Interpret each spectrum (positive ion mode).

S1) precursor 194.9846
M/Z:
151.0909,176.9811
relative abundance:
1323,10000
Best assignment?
Likely inorganic or metal-containing ion. A better scan would help confirm this. Elutes at 1.7 min.

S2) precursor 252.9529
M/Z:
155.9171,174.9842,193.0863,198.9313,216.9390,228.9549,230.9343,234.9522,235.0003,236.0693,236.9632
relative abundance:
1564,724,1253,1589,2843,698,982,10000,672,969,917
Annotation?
Likely inorganic or metal-containing ion. Elutes at 1.7 min.

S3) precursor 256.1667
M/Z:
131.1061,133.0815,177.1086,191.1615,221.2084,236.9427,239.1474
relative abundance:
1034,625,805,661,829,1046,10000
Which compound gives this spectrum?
Ion formula probably C12H22N3O3+. This ion alone may not settle the call. Some main peaks are unassigned, so the spectrum may be mixed. Elutes at 1.7 min.

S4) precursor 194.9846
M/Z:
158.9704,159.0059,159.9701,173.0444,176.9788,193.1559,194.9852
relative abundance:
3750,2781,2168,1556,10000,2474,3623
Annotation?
Likely inorganic or metal-containing ion. A better scan would help confirm this. Elutes at 1.7 min.

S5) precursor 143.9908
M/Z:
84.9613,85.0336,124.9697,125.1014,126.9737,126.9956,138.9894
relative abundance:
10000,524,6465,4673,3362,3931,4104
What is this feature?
Likely inorganic or metal-containing ion. A better scan would help confirm this. Elutes at 1.8 min.

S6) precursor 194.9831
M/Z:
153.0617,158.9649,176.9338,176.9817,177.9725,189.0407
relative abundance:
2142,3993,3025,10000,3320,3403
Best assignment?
Likely inorganic or metal-containing ion. A better scan would help confirm this. Elutes at 1.8 min.

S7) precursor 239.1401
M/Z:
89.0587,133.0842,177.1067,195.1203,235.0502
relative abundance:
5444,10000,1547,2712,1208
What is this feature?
Small ions: 89.0587 C4H9O2+. Often a marker: 89.0587 (polyethylene glycol unit); isomers are possible. Ranked ion formulas (unconfirmed): C10H24O4P+ (score 0.19, explains 58%); C12H19N2O3+ (score 0.16, explains 58%). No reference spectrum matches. Elutes at 1.8 min.

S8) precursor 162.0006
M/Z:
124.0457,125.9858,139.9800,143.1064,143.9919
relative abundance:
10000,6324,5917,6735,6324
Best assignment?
Likely inorganic or metal-containing ion. A better scan would help confirm this. Elutes at 1.8 min.

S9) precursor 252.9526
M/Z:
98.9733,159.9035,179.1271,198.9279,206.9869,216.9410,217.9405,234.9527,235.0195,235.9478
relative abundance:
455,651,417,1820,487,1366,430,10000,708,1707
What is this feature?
Likely inorganic or metal-containing ion. Elutes at 1.8 min.

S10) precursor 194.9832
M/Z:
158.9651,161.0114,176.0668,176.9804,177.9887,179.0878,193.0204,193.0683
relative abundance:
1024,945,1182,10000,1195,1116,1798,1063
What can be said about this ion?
Likely inorganic or metal-containing ion. A better scan would help confirm this. Elutes at 1.9 min.

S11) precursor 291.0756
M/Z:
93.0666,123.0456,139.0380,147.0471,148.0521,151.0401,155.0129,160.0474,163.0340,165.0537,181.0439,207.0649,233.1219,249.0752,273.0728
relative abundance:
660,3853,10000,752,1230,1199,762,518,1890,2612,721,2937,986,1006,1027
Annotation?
Ranked ion formulas (unconfirmed): C9H15N4O5S+ (score 0.08, explains 88%). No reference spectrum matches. Elutes at 2.0 min.

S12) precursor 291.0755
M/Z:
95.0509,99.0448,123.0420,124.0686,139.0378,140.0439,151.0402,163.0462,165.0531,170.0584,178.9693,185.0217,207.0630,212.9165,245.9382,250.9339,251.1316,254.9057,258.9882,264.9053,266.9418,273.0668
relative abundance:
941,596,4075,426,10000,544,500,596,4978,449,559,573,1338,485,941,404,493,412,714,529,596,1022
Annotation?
Precursor loses H2O to 273.0668. Small ions: 95.0509 C6H7O+. No formula scored well. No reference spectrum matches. Elutes at 2.0 min.

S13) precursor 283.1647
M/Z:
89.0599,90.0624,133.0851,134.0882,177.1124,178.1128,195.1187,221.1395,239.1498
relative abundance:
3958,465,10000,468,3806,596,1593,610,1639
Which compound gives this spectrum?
Small ions: 89.0599 C4H9O2+. Often a marker: 89.0599 (polyethylene glycol unit); isomers are possible. Ranked ion formulas (unconfirmed): C14H23N2O4+ (score 0.22, explains 54%). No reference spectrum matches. Elutes at 2.1 min.

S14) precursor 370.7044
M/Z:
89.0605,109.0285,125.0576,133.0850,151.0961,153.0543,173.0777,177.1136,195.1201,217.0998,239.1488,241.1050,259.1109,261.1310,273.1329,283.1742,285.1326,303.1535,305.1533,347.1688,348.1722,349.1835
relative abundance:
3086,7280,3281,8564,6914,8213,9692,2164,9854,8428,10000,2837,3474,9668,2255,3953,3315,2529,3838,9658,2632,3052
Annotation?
Small ions: 89.0605 C4H9O2+. Often a marker: 89.0605 (polyethylene glycol unit); isomers are possible. No formula scored well. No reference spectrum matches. Elutes at 2.9 min.

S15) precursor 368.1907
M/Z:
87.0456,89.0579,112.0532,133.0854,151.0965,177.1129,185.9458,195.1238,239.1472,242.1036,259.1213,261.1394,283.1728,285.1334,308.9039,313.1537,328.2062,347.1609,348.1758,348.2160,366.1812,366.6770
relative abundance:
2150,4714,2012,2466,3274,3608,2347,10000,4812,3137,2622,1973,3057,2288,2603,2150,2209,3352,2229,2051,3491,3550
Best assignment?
Precursor loses C5H7NO3 to 239.1472. Small ions: 89.0579 C4H9O2+, 87.0456 C4H7O2+. Often a marker: 89.0579 (polyethylene glycol unit); isomers are possible. No formula scored well. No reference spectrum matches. Elutes at 3.0 min.

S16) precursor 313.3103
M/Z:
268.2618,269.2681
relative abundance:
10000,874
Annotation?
Ion formula probably C20H41O2+. A better scan would help confirm this. Elutes at 5.3 min.

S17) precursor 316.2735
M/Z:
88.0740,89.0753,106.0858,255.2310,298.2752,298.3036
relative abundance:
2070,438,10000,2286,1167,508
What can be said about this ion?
Small ions: 106.0858 C4H12NO2+, 88.0740 C4H10NO+. No formula scored well. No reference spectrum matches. Elutes at 5.9 min.

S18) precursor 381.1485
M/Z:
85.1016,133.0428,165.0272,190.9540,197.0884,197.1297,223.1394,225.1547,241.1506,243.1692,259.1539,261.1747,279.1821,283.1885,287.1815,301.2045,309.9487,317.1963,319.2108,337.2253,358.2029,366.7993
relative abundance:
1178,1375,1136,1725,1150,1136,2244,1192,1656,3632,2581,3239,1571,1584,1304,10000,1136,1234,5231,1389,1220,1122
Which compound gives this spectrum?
Small ions: 85.1016 C6H13+. No formula scored well. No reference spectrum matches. Elutes at 6.0 min.

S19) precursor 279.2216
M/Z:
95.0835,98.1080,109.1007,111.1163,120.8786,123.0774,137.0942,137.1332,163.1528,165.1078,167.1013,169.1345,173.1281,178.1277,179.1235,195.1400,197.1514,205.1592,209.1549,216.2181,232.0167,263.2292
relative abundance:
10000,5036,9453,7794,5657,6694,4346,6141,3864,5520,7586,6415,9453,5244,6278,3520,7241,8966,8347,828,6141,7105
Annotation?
No formula scored well. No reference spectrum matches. Elutes at 6.0 min.

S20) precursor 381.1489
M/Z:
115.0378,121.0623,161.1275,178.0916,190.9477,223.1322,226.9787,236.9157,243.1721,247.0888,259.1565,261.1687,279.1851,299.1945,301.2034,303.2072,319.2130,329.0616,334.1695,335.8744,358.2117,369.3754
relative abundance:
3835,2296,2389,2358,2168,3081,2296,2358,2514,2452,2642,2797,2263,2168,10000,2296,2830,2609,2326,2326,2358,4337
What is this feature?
Ion formula probably C18H25N2O5S+. Elutes at 6.0 min.

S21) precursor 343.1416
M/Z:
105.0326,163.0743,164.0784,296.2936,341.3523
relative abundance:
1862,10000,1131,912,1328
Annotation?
Ranked ion formulas (unconfirmed): C17H19N4O4+ (score 0.14, explains 73%). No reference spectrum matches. Elutes at 6.1 min.

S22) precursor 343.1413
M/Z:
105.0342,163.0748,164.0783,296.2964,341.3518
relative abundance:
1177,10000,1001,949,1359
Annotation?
Ranked ion formulas (unconfirmed): C17H19N4O4+ (score 0.25, explains 63%). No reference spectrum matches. Elutes at 6.1 min.

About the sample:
Source: Homo sapiens
MS platform: maXis
Sample: extract: ethanol-water 1:1; clinical group: healthy; method: C18 reverse phase, ESI positive, maXis; material: facial skin swab
Project: Shiseido skin samples
Tags: skin, beauty products
Accession: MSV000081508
